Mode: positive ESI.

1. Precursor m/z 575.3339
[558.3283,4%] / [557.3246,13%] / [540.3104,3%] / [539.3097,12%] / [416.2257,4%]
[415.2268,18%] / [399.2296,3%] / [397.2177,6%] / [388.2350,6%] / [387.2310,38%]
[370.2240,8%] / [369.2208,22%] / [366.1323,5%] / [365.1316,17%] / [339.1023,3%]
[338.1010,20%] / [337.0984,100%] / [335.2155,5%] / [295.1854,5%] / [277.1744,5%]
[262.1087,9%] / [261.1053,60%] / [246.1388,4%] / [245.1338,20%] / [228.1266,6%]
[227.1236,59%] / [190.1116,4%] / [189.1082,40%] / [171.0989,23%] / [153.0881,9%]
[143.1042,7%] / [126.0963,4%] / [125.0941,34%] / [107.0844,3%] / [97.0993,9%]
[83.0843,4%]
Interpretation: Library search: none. Formula: undetermined. Neutral losses: H2O to 557.3246, 2 H2O to 539.3097. Observed at 5.7 min.

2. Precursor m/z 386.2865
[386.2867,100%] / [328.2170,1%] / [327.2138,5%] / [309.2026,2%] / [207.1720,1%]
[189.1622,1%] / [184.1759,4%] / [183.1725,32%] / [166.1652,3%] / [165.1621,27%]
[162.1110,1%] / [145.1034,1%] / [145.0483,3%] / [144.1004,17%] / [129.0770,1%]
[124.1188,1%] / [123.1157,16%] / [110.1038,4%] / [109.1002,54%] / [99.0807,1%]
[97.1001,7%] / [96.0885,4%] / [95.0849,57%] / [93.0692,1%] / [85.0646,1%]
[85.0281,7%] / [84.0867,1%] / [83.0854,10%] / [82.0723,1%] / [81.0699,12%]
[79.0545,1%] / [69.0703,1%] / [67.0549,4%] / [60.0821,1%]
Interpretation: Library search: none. Formula: undetermined. By mass alone: 97.1001 C7H13+, 83.0854 C6H11+. Observed at 5.4 min.

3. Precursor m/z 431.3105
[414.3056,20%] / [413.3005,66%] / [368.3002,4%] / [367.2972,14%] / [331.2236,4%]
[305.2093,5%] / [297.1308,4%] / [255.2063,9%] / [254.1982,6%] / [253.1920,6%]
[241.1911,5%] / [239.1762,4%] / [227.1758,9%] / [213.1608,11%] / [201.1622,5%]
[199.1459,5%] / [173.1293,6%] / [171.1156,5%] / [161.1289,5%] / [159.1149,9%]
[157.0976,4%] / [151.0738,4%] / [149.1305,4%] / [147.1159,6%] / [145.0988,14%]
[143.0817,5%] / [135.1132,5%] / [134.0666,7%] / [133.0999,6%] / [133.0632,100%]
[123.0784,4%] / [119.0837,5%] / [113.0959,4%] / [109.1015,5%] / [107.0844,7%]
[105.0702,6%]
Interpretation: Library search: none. Formula: undetermined. Neutral losses: H2O to 413.3005. Observed at 5.5 min.

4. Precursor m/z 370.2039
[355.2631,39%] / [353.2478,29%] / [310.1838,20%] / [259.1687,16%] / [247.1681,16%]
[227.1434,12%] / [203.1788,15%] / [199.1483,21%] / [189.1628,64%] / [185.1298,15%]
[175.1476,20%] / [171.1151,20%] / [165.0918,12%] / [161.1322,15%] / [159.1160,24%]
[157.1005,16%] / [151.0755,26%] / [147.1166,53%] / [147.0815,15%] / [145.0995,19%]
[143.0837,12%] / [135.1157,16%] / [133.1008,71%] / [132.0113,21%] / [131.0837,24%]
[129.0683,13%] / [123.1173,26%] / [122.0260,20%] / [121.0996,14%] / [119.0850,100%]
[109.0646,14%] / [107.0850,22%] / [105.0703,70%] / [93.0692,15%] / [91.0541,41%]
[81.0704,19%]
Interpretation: C19H32NO4S+; most likely C19H31NO4S as [M+H]+. No structure assigned. A better scan would help confirm this. (p = 0.90). Observed at 5.2 min.
Peaks:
- 81.0704 = C6H9+
- 91.0541 = C7H7+
- 93.0692 = C7H9+
- 105.0703 = C8H9+
- 107.0850 = C8H11+
- 109.0646 = C7H9O+
- 119.0850 = C9H11+
- 123.1173 = C9H15+
- 132.0113 = C4H6NO2S+
- 133.1008 = C10H13+
- 135.1157 = C10H15+
- 147.0815 = C10H11O+
- 147.1166 = C11H15+
- 151.0755 = C9H11O2+
- 157.1005 = C12H13+
- 159.1160 = C12H15+
- 161.1322 = C12H17+
- 165.0918 = C10H13O2+
- 175.1476 = C13H19+ loss of C6H13NO4S
- 189.1628 = C14H21+ loss of C5H11NO4S
- 199.1483 = C15H19+ loss of C4H13NO4S
- 203.1788 = C15H23+ loss of C4H9NO4S
- 227.1434 = C16H19O+ loss of C3H13NO3S
- 247.1681 = C16H23O2+ loss of C3H9NO2S
- 259.1687 = C17H23O2+ loss of C2H9NO2S
- 310.1838 = C17H28NO2S+ loss of C2H4O2

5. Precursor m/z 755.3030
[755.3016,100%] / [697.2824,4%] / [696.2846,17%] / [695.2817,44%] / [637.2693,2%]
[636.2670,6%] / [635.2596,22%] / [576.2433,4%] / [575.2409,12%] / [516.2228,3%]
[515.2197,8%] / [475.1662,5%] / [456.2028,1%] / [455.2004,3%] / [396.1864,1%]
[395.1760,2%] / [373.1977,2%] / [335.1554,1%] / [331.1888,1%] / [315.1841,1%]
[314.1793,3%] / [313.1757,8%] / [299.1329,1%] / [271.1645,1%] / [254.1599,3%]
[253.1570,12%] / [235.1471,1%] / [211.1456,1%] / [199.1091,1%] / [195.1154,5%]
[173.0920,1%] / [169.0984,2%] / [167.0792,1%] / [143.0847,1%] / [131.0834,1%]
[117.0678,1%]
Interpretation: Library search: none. Formula: undetermined. Neutral losses: C2H4O2 to 695.2817, C6H12O6 to 575.2409. Observed at 5.5 min.

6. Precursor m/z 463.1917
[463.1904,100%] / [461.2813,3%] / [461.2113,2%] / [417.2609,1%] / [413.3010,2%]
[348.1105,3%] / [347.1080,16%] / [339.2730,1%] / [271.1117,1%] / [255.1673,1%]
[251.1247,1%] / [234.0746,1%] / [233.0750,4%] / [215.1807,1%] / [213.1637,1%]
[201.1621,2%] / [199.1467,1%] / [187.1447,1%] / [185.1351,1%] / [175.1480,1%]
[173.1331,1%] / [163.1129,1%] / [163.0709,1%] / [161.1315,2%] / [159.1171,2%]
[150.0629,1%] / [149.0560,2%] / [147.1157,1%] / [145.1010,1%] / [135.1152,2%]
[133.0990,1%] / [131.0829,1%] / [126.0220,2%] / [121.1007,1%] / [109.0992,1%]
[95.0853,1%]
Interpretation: Tentative composition C22H32NaO9+. A better scan would help confirm this. (p = 0.74). Observed at 5.3 min.
Peaks:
- 149.0560 = C7H10NaO2+
- 159.1171 = C12H15+
- 163.1129 = C11H15O+
- 173.1331 = C13H17+
- 185.1351 = C14H17+
- 215.1807 = C16H23+
- 251.1247 = C12H20NaO4+
- 347.1080 = C16H20NaO7+ loss of C6H12O2
- 463.1904 = C22H32NaO9+ (precursor)

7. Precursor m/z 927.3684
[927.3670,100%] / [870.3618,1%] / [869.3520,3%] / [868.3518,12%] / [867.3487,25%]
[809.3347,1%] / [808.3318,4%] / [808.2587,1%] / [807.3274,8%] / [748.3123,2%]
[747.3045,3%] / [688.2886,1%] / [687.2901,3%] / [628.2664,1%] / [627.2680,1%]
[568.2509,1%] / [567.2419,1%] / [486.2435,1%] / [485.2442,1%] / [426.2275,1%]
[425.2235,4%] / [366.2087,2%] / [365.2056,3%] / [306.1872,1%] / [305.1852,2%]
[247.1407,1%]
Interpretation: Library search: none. Formula: undetermined. Neutral losses: C2H4O2 to 867.3487, C6H12O6 to 747.3045. Observed at 5.9 min.

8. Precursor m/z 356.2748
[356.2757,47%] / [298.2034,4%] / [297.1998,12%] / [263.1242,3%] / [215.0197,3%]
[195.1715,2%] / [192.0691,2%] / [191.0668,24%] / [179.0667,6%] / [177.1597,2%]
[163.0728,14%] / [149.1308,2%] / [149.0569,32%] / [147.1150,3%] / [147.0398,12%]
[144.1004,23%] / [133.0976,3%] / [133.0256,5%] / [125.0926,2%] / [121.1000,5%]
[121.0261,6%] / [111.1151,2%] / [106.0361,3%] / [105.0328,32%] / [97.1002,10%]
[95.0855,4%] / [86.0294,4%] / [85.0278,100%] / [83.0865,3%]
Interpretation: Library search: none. Formula: undetermined. Neutral losses: C3H9N to 297.1998. By mass alone: 97.1002 C7H13+. Observed at 5.7 min.

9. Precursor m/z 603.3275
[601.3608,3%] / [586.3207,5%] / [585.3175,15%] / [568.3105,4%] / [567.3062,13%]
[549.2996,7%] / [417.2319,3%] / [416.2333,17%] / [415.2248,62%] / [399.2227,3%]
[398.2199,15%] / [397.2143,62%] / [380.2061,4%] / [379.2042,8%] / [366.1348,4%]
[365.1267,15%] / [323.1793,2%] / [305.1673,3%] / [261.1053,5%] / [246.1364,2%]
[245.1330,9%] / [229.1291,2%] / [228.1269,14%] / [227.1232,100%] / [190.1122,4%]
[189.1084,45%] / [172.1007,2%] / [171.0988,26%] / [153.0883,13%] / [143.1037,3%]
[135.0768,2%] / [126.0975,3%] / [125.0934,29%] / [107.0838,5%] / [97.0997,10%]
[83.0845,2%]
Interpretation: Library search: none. Formula: undetermined. Neutral losses: H2O to 585.3175, 2 H2O to 567.3062. By mass alone: 97.0997 C7H13+. Observed at 5.8 min.

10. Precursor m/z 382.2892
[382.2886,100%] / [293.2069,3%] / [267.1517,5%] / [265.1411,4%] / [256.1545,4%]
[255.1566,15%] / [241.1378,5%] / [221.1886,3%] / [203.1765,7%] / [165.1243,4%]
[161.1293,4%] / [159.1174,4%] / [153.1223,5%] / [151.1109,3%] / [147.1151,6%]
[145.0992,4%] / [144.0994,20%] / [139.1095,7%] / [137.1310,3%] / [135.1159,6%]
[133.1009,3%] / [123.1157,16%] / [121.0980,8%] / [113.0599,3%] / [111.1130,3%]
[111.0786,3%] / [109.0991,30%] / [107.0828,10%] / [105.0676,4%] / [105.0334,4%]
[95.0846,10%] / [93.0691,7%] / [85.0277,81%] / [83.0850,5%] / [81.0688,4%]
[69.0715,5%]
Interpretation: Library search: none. Formula: undetermined. By mass alone: 83.0850 C6H11+, 69.0715 C5H9+. Observed at 5.7 min.

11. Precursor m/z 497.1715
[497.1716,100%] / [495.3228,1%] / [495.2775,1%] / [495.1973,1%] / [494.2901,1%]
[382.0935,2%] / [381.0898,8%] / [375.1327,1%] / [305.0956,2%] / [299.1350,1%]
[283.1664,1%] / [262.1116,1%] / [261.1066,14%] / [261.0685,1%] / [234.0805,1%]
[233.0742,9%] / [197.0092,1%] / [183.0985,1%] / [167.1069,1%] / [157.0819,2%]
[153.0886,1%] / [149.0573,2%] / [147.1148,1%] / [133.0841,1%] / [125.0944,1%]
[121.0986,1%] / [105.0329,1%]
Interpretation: Tentative composition C23H29O12+. This spectrum alone may not be enough to confirm it. Observed at 5.6 min.

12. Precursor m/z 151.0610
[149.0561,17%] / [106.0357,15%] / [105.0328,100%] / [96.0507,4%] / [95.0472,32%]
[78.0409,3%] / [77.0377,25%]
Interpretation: C6H7N4O+; most likely C6H6N4O as [M+H]+. No structure assigned. A better scan would help confirm this. (p = 0.82). Observed at 6.0 min.

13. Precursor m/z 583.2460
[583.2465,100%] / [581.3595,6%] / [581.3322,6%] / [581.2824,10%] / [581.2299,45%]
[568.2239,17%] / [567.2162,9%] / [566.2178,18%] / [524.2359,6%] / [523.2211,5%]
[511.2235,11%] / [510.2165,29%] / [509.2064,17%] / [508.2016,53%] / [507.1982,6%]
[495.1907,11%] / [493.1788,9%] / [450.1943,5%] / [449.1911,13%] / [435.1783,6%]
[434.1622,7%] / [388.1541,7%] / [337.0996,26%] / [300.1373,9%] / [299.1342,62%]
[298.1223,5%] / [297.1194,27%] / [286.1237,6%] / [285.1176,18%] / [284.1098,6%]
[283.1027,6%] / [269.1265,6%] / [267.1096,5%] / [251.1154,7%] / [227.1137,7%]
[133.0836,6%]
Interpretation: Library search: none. Ranked ion formulas (unconfirmed): C34H35N2O7+, score 0.18; C26H39N4O9S+, score 0.15. Neutral losses: NH3 to 566.2178. Observed at 5.8 min.

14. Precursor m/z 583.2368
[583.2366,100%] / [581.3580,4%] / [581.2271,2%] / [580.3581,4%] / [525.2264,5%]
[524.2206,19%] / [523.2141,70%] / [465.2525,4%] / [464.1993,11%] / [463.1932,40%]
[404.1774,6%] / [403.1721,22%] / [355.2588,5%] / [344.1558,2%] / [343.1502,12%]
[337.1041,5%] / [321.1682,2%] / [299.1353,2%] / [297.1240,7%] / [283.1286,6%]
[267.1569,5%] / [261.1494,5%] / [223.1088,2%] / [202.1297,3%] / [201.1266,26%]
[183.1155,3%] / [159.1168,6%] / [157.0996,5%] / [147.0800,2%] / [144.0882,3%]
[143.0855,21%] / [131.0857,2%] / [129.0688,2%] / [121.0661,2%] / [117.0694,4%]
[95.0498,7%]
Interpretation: Tentative composition C26H40NaO13+. (p = 0.58). Observed at 5.1 min.
Peaks:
- 95.0498 = C6H7O+
- 267.1569 = C13H24NaO4+
- 283.1286 = C16H20NaO3+
- 343.1502 = C18H24NaO5+
- 355.2588 = C22H36NaO2+
- 403.1721 = C20H28NaO7+ loss of C6H12O6
- 523.2141 = C24H36NaO11+ loss of C2H4O2
- 583.2366 = C26H40NaO13+ (precursor)

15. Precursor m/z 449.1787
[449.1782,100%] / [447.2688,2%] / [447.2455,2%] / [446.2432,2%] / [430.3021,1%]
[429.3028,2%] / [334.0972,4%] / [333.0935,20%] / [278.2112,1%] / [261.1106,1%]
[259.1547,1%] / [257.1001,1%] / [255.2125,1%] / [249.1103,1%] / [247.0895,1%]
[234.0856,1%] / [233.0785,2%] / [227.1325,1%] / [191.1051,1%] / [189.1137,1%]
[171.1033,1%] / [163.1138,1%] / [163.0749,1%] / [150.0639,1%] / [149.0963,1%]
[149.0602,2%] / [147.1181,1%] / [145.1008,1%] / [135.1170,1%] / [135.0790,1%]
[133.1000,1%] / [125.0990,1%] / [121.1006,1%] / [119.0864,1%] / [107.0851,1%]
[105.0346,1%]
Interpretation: Tentative composition C21H30NaO9+. A better scan would help confirm this. (p = 0.84). Observed at 5.0 min.
Peaks:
- 105.0346 = C7H5O+
- 135.0790 = C7H12NaO+
- 149.0602 = C9H9O2+
- 149.0963 = C10H13O+
- 163.1138 = C11H15O+
- 233.0785 = C11H14NaO4+
- 333.0935 = C15H18NaO7+ loss of C6H12O2
- 449.1782 = C21H30NaO9+ (precursor)

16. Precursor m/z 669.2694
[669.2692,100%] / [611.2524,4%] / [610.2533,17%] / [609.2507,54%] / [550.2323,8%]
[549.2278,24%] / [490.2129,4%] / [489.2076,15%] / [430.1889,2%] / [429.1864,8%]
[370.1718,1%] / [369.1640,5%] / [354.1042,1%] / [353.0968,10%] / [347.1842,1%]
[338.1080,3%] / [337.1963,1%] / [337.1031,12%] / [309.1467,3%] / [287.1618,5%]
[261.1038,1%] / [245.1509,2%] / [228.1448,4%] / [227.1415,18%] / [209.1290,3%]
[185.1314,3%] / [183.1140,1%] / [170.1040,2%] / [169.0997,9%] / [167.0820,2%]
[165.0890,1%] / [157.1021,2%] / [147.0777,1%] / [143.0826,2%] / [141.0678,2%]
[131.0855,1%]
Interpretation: Tentative composition C30H46NaO15+. A better scan would help confirm this. (p = 0.65). Observed at 5.3 min.
Peaks:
- 287.1618 = C16H24NaO3+
- 429.1864 = C22H30NaO7+
- 489.2076 = C24H34NaO9+ loss of C6H12O6
- 549.2278 = C26H38NaO11+ loss of C4H8O4
- 609.2507 = C28H42NaO13+ loss of C2H4O2
- 669.2692 = C30H46NaO15+ (precursor)

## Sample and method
Sample origin: Homo sapiens
Instrument: maXis
Preparation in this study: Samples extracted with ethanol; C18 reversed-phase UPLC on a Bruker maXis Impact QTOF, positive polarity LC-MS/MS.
Material: feces
Method: C18 RP-UPLC maXis Impact positive mode
Clinical group: healthy late preterm infant
